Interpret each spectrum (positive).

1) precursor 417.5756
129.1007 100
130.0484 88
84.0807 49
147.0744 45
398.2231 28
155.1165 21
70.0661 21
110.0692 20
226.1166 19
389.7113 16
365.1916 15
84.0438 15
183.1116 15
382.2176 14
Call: Small ions: 84.0807 C5H10N+, 84.0438 C4H6NO+, 70.0661 C4H8N+. Commonly read as 84.0807 (lysine or pipecolate immonium), 84.0438 (glutamate or glutamine fragment), 70.0661 (proline immonium), though other structures fit. No formula scored well. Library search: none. Elutes at 182 s.

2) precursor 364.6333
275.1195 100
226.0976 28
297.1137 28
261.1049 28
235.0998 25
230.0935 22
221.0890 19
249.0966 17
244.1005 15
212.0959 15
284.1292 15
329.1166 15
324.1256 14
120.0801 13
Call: Small ions: 120.0801 C8H10N+. No formula scored well. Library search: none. Elutes at 157 s.

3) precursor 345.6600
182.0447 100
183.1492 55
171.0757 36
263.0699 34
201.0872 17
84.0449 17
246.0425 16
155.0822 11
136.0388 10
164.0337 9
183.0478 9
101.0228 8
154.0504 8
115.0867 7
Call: Small ions: 115.0867 C5H11N2O+, 101.0228 C4H5O3+, 84.0449 C4H6NO+. Commonly read as 84.0449 (glutamate or glutamine fragment), though other structures fit. No formula scored well. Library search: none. Elutes at 159 s.

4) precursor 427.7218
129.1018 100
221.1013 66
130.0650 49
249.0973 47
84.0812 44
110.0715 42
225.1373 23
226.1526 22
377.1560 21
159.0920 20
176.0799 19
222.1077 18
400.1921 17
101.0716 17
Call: Small ions: 130.0650 C9H8N+, 101.0716 C4H9N2O+, 84.0812 C5H10N+. Commonly read as 130.0650 (indole methylene), 84.0812 (lysine or pipecolate immonium), though other structures fit. No formula scored well. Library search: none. Elutes at 165 s.

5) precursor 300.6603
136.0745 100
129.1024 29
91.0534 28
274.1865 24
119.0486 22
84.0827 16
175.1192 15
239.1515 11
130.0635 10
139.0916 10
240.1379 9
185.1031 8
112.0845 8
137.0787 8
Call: Small ions: 91.0534 C7H7+. Commonly read as 91.0534 (benzyl or tropylium), though other structures fit. No formula scored well. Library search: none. Elutes at 87 s.

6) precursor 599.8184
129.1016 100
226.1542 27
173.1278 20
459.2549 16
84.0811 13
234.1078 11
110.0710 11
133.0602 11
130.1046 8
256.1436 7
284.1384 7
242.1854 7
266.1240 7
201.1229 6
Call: Small ions: 84.0811 C5H10N+. No formula scored well. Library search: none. Elutes at 174 s.

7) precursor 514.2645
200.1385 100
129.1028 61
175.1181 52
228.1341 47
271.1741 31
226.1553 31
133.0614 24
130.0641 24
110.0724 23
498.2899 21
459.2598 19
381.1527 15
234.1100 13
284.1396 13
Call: Small ions: 129.1028 C6H13N2O+. No formula scored well. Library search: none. Elutes at 111 s.

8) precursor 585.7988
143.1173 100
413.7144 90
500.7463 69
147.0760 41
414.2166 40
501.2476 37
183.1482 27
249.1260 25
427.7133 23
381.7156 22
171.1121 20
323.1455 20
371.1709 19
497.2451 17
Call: Small ions: 147.0760 C5H11N2O3+. No formula scored well. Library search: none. Elutes at 173 s.

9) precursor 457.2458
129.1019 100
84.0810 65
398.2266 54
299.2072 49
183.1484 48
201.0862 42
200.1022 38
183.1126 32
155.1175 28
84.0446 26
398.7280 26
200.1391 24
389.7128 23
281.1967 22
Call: Small ions: 84.0810 C5H10N+, 84.0446 C4H6NO+. Commonly read as 84.0810 (lysine or pipecolate immonium), 84.0446 (glutamate or glutamine fragment), though other structures fit. No formula scored well. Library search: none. Elutes at 171 s.

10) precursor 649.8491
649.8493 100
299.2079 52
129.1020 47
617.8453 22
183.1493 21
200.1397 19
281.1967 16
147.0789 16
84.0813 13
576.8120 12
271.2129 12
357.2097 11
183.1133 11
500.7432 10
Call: Small ions: 84.0813 C5H10N+. Commonly read as 84.0813 (lysine or pipecolate immonium), though other structures fit. No formula scored well. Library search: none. Elutes at 85 s.

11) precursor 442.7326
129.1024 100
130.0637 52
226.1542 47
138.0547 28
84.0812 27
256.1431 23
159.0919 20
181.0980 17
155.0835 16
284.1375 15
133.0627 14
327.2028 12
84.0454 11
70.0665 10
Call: Small ions: 129.1024 C6H13N2O+, 84.0812 C5H10N+. Commonly read as 84.0812 (lysine or pipecolate immonium), though other structures fit. No formula scored well. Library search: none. Elutes at 160 s.

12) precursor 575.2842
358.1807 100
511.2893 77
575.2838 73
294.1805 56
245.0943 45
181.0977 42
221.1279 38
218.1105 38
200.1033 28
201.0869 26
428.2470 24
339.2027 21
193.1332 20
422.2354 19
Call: No formula scored well. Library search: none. Elutes at 95 s.

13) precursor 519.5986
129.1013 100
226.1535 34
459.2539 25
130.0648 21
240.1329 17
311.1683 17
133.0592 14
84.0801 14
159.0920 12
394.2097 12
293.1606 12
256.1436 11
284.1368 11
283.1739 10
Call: Small ions: 130.0648 C9H8N+, 84.0801 C5H10N+. Commonly read as 130.0648 (indole methylene), though other structures fit. No formula scored well. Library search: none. Elutes at 178 s.

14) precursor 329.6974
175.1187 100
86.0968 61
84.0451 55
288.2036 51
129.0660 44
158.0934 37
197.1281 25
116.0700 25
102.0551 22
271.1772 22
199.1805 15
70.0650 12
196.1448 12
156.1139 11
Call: Small ions: 116.0700 C5H10NO2+, 102.0551 C4H8NO2+, 86.0968 C5H12N+, 84.0451 C4H6NO+, 70.0650 C4H8N+. Commonly read as 86.0968 (leucine or isoleucine immonium), 84.0451 (glutamate or glutamine fragment), though other structures fit. No formula scored well. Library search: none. Elutes at 166 s.

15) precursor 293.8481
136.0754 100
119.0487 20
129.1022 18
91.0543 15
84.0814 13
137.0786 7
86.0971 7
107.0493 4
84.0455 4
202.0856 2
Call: Small ions: 91.0543 C7H7+, 86.0971 C5H12N+, 84.0814 C5H10N+. No formula scored well. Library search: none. Elutes at 116 s.

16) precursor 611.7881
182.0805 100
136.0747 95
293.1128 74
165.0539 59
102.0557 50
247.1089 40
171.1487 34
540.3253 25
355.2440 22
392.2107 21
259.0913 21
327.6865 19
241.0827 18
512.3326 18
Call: Small ions: 102.0557 C4H8NO2+. No formula scored well. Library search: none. Elutes at 111 s.

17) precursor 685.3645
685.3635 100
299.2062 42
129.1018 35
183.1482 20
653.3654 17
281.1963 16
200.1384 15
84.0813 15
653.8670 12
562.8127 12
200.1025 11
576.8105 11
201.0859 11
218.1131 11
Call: Small ions: 84.0813 C5H10N+. Commonly read as 84.0813 (lysine or pipecolate immonium), though other structures fit. No formula scored well. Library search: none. Elutes at 173 s.

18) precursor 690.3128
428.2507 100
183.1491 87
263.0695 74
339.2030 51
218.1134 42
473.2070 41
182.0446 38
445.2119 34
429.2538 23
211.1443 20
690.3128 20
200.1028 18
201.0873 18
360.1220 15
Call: C28H48N7O11S+; most likely C28H47N7O11S as [M+H]+. No structure assigned. Class: Polypeptides. This scan alone may not settle the call. Estimated probability 0.88. Elutes at 159 s.
Assigned peaks: m/z 690.3128 C28H48N7O11S+ (precursor); m/z 211.1443 C11H19N2O2+; m/z 200.1028 C8H14N3O3+; m/z 183.1491 C10H19N2O+

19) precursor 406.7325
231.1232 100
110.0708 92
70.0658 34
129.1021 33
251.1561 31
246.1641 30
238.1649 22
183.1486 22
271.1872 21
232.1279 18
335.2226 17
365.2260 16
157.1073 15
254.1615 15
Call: Small ions: 110.0708 C5H8N3+, 70.0658 C4H8N+. Commonly read as 110.0708 (histidine immonium), 70.0658 (proline immonium), though other structures fit. No formula scored well. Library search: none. Elutes at 163 s.

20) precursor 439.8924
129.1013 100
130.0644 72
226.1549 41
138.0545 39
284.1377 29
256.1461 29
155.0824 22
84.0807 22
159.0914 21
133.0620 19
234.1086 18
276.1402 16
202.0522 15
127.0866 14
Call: Small ions: 159.0914 C10H11N2+, 130.0644 C9H8N+, 84.0807 C5H10N+. Commonly read as 159.0914 (tryptophan immonium), 130.0644 (indole methylene), 84.0807 (lysine or pipecolate immonium), though other structures fit. No formula scored well. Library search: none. Elutes at 160 s.

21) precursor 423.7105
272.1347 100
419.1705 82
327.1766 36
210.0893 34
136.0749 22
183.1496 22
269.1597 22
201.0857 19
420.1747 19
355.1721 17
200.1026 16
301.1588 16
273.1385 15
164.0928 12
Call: No formula scored well. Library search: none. Elutes at 88 s.

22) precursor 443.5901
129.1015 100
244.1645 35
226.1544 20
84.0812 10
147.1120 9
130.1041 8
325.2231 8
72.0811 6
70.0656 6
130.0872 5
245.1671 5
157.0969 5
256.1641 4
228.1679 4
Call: Small ions: 147.1120 C6H15N2O2+, 84.0812 C5H10N+, 72.0811 C4H10N+, 70.0656 C4H8N+. No formula scored well. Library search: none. Elutes at 176 s.

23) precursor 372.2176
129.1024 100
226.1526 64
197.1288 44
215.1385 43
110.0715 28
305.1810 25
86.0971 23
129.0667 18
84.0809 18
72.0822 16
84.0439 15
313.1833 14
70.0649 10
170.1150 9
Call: Small ions: 129.1024 C6H13N2O+, 86.0971 C5H12N+, 84.0809 C5H10N+, 84.0439 C4H6NO+, 70.0649 C4H8N+. Commonly read as 86.0971 (leucine or isoleucine immonium), 84.0809 (lysine or pipecolate immonium), though other structures fit. No formula scored well. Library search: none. Elutes at 162 s.

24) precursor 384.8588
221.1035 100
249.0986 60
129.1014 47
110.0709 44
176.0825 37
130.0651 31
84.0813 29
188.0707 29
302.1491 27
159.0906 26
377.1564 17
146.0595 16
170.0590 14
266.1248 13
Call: Small ions: 130.0651 C9H8N+, 110.0709 C5H8N3+, 84.0813 C5H10N+. Commonly read as 130.0651 (indole methylene), 110.0709 (histidine immonium), 84.0813 (lysine or pipecolate immonium), though other structures fit. No formula scored well. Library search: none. Elutes at 152 s.

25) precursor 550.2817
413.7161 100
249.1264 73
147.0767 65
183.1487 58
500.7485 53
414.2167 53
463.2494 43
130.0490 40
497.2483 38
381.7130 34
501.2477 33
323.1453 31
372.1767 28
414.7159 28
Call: Small ions: 130.0490 C5H8NO3+. No formula scored well. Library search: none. Elutes at 132 s.

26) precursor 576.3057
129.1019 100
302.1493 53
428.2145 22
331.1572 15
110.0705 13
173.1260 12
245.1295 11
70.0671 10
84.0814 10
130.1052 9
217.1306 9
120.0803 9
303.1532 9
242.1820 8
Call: Small ions: 120.0803 C8H10N+, 110.0705 C5H8N3+, 84.0814 C5H10N+. No formula scored well. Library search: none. Elutes at 182 s.

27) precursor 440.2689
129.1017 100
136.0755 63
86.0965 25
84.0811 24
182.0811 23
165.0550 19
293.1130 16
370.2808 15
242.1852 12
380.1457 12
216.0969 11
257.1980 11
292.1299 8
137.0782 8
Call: Small ions: 86.0965 C5H12N+, 84.0811 C5H10N+. Commonly read as 86.0965 (leucine or isoleucine immonium), 84.0811 (lysine or pipecolate immonium), though other structures fit. No formula scored well. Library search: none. Elutes at 116 s.

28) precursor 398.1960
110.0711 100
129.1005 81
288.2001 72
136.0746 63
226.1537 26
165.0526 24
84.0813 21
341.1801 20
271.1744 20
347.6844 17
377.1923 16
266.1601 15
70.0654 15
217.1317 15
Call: Small ions: 84.0813 C5H10N+, 70.0654 C4H8N+. Commonly read as 84.0813 (lysine or pipecolate immonium), 70.0654 (proline immonium), though other structures fit. No formula scored well. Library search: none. Elutes at 183 s.

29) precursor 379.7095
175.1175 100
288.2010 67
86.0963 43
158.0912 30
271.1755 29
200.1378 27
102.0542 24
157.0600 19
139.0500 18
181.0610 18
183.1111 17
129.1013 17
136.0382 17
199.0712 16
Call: Small ions: 157.0600 C6H9N2O3+, 139.0500 C6H7N2O2+, 102.0542 C4H8NO2+, 86.0963 C5H12N+. Commonly read as 86.0963 (leucine or isoleucine immonium), though other structures fit. No formula scored well. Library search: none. Elutes at 179 s.

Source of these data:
Source given for the study: food metagenome
Acquired on: maXis
Setting: solid material, frozen
Material: Cheese_sheep_soft
Extract: ethanol-water (19:1)
Method: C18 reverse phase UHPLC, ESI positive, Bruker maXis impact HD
Dataset: GFOP - Food - Beverage - Data set 1
Tags: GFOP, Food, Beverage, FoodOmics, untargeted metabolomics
